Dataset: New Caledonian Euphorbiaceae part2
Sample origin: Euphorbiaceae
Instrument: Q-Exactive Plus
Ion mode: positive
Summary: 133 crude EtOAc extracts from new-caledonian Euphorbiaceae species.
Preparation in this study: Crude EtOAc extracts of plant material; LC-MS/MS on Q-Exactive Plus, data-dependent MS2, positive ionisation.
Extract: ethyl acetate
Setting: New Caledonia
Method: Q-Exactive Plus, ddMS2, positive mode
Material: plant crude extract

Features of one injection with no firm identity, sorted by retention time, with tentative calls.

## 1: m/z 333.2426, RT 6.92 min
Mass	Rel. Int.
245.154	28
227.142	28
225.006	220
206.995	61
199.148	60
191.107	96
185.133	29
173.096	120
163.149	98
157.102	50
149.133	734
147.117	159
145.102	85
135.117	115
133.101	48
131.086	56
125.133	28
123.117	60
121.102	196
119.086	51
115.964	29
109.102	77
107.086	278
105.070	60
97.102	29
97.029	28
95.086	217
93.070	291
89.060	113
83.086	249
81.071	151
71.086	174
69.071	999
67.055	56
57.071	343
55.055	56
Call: By mass alone: 163.149 C12H19+, 149.133 C11H17+, 147.117 C11H15+, 145.102 C11H13+, 135.117 C10H15+, 131.086 C10H11+, 123.117 C9H15+, 121.102 C9H13+, 119.086 C9H11+, 109.102 C8H13+, 107.086 C8H11+, 105.070 C8H9+, 95.086 C7H11+, 93.070 C7H9+, 89.060 C4H9O2+, 83.086 C6H11+, 81.071 C6H9+, 71.086 C5H11+, 69.071 C5H9+, 67.055 C5H7+.

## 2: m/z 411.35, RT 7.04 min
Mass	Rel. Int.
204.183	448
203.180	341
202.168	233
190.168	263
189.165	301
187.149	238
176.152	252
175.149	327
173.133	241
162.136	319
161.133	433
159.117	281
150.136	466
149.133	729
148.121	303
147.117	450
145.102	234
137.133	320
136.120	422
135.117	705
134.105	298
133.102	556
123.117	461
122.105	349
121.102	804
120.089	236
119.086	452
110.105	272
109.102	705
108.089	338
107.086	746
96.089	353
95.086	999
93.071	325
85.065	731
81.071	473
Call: By mass alone: 173.133 C13H17+, 161.133 C12H17+, 159.117 C12H15+, 149.133 C11H17+, 147.117 C11H15+, 145.102 C11H13+, 137.133 C10H17+, 135.117 C10H15+, 133.102 C10H13+, 123.117 C9H15+, 121.102 C9H13+, 119.086 C9H11+, 109.102 C8H13+, 107.086 C8H11+, 95.086 C7H11+, 93.071 C7H9+, 85.065 C5H9O+, 81.071 C6H9+.

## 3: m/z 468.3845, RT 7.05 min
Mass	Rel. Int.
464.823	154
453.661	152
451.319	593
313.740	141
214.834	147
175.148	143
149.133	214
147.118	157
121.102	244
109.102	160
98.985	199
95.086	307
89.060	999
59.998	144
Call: By mass alone: 149.133 C11H17+, 121.102 C9H13+, 109.102 C8H13+, 95.086 C7H11+, 89.060 C4H9O2+. Often a marker: 89.060 (polyethylene glycol unit); isomers are possible.

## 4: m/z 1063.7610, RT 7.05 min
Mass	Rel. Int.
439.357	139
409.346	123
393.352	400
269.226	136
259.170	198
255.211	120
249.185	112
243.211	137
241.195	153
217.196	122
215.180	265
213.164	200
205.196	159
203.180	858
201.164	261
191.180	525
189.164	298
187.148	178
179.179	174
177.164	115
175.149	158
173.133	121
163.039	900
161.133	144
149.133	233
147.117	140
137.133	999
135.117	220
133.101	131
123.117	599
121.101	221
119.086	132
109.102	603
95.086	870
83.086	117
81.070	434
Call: By mass alone: 173.133 C13H17+, 161.133 C12H17+, 149.133 C11H17+, 147.117 C11H15+, 137.133 C10H17+, 135.117 C10H15+, 133.101 C10H13+, 123.117 C9H15+, 121.101 C9H13+, 119.086 C9H11+, 109.102 C8H13+, 95.086 C7H11+, 83.086 C6H11+, 81.070 C6H9+.

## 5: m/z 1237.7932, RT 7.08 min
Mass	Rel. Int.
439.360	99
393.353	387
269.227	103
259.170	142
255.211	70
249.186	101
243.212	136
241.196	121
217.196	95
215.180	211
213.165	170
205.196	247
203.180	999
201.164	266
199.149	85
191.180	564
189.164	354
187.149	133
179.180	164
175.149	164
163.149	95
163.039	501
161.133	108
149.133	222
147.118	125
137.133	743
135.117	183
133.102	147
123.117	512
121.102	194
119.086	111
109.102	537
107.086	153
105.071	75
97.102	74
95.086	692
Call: By mass alone: 163.149 C12H19+, 161.133 C12H17+, 149.133 C11H17+, 147.118 C11H15+, 137.133 C10H17+, 135.117 C10H15+, 133.102 C10H13+, 123.117 C9H15+, 121.102 C9H13+, 119.086 C9H11+, 109.102 C8H13+, 107.086 C8H11+, 105.071 C8H9+, 95.086 C7H11+.

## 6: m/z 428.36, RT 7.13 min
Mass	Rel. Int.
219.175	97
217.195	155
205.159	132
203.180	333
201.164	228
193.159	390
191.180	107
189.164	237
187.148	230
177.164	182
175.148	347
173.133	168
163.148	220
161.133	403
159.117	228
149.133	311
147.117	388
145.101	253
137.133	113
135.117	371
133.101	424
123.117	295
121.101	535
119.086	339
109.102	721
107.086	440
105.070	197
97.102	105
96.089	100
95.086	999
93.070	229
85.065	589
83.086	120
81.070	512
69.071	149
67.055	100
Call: Ion formula C29H47O2+; adduct and structure open. The selected precursor is its M+1 isotope peak.

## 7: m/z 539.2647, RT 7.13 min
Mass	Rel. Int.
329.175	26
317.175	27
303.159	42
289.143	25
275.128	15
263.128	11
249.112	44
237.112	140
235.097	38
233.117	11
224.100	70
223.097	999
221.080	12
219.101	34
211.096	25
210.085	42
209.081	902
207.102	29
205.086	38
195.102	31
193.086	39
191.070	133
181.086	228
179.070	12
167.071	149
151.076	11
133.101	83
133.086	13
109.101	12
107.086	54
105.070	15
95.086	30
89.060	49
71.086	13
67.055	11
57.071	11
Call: By mass alone: 133.101 C10H13+, 107.086 C8H11+.

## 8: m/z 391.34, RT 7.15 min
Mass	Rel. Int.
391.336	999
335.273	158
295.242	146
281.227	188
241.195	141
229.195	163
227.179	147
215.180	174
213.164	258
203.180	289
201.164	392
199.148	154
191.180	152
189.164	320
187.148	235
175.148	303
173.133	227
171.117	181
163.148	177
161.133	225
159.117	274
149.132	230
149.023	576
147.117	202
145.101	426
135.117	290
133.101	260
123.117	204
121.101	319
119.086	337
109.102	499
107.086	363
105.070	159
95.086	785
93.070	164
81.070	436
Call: By mass alone: 173.133 C13H17+, 171.117 C13H15+, 163.148 C12H19+, 161.133 C12H17+, 159.117 C12H15+, 149.132 C11H17+, 147.117 C11H15+, 145.101 C11H13+, 135.117 C10H15+, 133.101 C10H13+, 123.117 C9H15+, 121.101 C9H13+, 119.086 C9H11+, 109.102 C8H13+, 107.086 C8H11+, 105.070 C8H9+, 95.086 C7H11+, 93.070 C7H9+, 81.070 C6H9+.
